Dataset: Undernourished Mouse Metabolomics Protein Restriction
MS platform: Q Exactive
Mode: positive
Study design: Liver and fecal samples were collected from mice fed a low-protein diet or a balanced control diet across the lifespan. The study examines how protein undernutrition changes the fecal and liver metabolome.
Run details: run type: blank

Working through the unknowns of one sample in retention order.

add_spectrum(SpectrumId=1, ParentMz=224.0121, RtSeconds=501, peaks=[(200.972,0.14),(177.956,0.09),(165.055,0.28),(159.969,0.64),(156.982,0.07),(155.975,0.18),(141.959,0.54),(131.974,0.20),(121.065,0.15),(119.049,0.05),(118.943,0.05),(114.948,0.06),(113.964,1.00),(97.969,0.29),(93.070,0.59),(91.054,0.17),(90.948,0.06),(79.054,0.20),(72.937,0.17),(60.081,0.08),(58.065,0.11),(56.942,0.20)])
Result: Reads as inorganic or metal-containing ion.

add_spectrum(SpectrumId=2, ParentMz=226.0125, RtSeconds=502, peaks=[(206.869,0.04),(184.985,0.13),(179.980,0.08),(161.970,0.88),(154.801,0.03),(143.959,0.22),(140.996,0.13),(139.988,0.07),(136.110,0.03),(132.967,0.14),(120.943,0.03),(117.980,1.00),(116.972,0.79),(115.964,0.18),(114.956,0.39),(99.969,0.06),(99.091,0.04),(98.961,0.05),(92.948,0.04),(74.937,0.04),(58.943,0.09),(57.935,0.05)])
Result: Reads as inorganic or metal-containing ion.

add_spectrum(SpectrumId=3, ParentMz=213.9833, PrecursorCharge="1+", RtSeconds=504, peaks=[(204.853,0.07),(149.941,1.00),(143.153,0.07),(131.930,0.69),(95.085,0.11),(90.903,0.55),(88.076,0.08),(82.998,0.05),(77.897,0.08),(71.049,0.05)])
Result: Reads as inorganic or metal-containing ion. A better scan would help confirm this.

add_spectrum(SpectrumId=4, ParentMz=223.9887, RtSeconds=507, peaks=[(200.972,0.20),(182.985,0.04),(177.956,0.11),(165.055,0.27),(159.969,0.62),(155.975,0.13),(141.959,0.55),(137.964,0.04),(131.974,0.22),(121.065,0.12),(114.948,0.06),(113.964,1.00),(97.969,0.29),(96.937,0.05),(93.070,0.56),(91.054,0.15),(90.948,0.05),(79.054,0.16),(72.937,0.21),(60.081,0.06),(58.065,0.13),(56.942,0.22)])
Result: Reads as inorganic or metal-containing ion.

add_spectrum(SpectrumId=5, ParentMz=654.3331, PrecursorCharge="1+", RtSeconds=519, peaks=[(637.305,1.00,"C33H51O8P2+ (NH3 lost)"),(581.242,0.45,"C29H43O8P2+ (C4H11N lost)"),(525.181,0.20,"C25H35O8P2+"),(525.110,0.03),(469.117,0.13,"C21H27O8P2+"),(413.054,0.04),(393.086,0.19,"C15H23O8P2+"),(337.024,0.41,"C11H15O8P2+"),(295.109,0.03),(239.047,0.08,"C11H12O4P+"),(175.016,0.06,"C6H8O4P+"),(169.076,0.03),(163.015,0.03),(147.117,0.30,"C11H15+"),(141.070,0.03),(119.086,0.03),(105.070,0.04),(98.984,0.03),(91.054,0.08,"C7H7+"),(83.049,0.30,"C5H7O+"),(57.070,0.36,"C4H9+"),(55.055,0.03)])
Result: Tentatively CC(C)(C)c1ccc(OP2(=O)OCC3(CO2)COP(=O)(Oc2ccc(C(C)(C)C)cc2C(C)(C)C)OC3)c(C(C)(C)C)c1 (C33H50O8P2, [M+NH4]+).
Possible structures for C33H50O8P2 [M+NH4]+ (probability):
  CC(C)(C)c1ccc(OP2(=O)OCC3(CO2)COP(=O)(Oc2ccc(C(C)(C)C)cc2C(C)(C)C)OC3)c(C(C)(C)C)c1 0.51
  other 0.49

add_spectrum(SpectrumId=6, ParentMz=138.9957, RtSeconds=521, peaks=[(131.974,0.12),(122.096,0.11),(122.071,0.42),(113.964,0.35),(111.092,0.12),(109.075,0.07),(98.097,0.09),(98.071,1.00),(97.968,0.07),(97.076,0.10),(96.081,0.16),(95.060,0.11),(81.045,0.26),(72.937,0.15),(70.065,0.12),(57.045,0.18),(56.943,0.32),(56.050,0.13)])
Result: Probably not a sample metabolite as such: iron adduct ion, FeC4H7N2+. A better scan would help confirm this.

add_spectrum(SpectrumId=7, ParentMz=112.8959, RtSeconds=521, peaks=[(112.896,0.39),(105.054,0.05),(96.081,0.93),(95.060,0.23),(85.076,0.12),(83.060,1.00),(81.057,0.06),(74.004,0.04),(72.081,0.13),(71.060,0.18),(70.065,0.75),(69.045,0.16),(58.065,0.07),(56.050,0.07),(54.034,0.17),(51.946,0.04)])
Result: No formula scored well. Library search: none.

add_spectrum(SpectrumId=8, ParentMz=140.0823, PrecursorCharge="1+", RtSeconds=523, peaks=[(136.930,0.05),(123.092,0.11),(116.972,0.32),(100.015,0.05),(98.084,0.06),(96.081,0.05),(83.060,0.47,"C4H7N2+ (C2H3NO lost)"),(74.096,0.05),(72.081,0.05,"C4H10N+ (C2N2O lost)"),(70.065,0.24,"C4H8N+ (C2H2N2O lost)"),(69.884,0.04),(69.070,0.18,"C5H9+ (CHN3O lost)"),(59.072,0.04),(58.065,1.00,"C3H8N+ (C3H2N2O lost)"),(57.935,0.10),(55.029,0.15,"C2H3N2+ (C4H7NO lost)")])
Result: Likely formula C6H9N3O ([M+H]+, ion C6H10N3O+).

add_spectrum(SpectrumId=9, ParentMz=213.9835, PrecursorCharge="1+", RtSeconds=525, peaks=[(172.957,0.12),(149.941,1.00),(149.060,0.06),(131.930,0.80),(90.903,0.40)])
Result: Reads as inorganic or metal-containing ion.

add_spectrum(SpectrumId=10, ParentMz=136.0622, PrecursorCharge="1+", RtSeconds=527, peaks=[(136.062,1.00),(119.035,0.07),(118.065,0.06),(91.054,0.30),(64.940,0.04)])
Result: Ion formula probably C5H6N5+.

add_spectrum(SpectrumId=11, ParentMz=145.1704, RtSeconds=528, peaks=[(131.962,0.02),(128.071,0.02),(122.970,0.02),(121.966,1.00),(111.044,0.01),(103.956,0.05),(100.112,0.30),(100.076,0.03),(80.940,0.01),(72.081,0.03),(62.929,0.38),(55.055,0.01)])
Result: Likely formula C8H20N2 ([M+H]+, ion C8H21N2+). Much of the strong signal is not assigned to this ion.

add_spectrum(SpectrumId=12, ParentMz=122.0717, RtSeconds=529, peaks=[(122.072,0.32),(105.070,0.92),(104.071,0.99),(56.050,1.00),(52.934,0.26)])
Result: Composition C6H8N3+; not identified further. A better scan would help confirm this.

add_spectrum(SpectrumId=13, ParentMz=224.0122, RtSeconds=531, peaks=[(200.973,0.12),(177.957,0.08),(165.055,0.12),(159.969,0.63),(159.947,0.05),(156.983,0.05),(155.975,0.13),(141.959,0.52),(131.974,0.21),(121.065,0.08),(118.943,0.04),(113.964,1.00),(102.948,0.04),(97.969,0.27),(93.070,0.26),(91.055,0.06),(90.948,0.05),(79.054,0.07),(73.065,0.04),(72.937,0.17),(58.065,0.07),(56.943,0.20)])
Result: Reads as inorganic or metal-containing ion.

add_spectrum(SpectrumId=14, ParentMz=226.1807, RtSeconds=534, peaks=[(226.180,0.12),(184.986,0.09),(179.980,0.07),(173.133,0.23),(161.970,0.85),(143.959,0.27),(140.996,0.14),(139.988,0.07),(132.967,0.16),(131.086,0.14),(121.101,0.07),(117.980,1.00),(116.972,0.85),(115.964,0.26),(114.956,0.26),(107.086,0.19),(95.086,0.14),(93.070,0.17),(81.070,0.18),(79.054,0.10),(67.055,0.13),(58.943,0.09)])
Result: Composition C13H24NO2+; not identified further. A better scan would help confirm this. Much of the strong signal is not assigned to this ion.

add_spectrum(SpectrumId=15, ParentMz=194.1181, RtSeconds=535, peaks=[(194.118,0.95,"precursor"),(137.960,0.09),(135.044,1.00,"C8H7O2+ (C3H9N lost)"),(107.049,0.11,"C7H7O+ (C4H9NO lost)"),(58.065,0.23,"C3H8N+")])
Result: [M]+ of C11H16NO2; a weak lead is (4-carboxyphenyl)methyl-trimethylazanium, C[N+](C)(C)Cc1ccc(C(=O)O)cc1 or something close to it.
Possible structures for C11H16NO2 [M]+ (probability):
  (4-carboxyphenyl)methyl-trimethylazanium, C[N+](C)(C)Cc1ccc(C(=O)O)cc1 0.35
  (3-carboxyphenyl)methyl-trimethylazanium, C[N+](C)(C)Cc1cccc(C(=O)O)c1 0.06
  other 0.59

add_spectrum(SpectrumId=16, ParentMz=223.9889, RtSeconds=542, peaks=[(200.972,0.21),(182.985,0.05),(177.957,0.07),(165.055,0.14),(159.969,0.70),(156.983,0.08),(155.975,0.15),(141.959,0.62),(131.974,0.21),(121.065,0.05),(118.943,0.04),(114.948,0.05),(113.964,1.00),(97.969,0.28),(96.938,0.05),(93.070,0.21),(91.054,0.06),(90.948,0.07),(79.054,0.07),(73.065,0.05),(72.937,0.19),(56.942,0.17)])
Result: Reads as inorganic or metal-containing ion.

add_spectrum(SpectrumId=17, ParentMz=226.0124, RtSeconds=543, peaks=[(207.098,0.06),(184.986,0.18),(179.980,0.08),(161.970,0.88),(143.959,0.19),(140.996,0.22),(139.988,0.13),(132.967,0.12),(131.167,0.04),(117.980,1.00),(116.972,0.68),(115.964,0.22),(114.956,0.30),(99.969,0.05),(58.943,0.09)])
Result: Reads as inorganic or metal-containing ion.

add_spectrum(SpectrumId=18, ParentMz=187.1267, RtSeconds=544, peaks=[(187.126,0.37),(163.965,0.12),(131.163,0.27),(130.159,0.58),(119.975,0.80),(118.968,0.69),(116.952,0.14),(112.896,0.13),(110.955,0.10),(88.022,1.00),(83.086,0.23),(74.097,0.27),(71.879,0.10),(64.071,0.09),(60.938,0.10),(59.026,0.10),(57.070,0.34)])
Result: Composition C9H19N2S+; not identified further. A better scan would help confirm this.

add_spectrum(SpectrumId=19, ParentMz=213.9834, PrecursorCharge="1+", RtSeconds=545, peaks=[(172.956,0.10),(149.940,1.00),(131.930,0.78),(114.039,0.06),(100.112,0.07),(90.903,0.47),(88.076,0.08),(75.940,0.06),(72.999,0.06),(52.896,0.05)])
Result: Reads as inorganic or metal-containing ion.

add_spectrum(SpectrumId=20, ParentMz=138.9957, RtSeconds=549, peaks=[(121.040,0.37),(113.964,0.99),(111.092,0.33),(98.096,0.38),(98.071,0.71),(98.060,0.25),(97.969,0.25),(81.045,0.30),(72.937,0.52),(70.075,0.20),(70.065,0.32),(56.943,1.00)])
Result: Probably not a sample metabolite as such: iron adduct ion, FeC4H7N2+. A better scan would help confirm this.

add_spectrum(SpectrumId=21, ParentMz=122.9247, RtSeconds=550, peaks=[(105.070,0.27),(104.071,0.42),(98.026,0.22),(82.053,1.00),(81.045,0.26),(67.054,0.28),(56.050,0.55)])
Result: No formula scored well. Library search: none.

add_spectrum(SpectrumId=22, ParentMz=118.1229, RtSeconds=552, peaks=[(118.123,0.60,"precursor"),(100.112,0.64,"C6H14N+ (H2O lost)"),(73.065,0.11,"C4H9O+ (C2H7N lost)"),(72.081,0.22,"C4H10N+ (C2H6O lost)"),(59.073,1.00),(58.065,0.75,"C3H8N+ (C3H8O lost)"),(55.055,0.12,"C4H7+ (C2H9NO lost)")])
Result: Likely N,N-Diethylethanolamine, CCN(CC)CCO (C6H15NO, [M+H]+).
Possible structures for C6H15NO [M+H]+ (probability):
  N,N-Diethylethanolamine, CCN(CC)CCO 0.85
  other 0.15
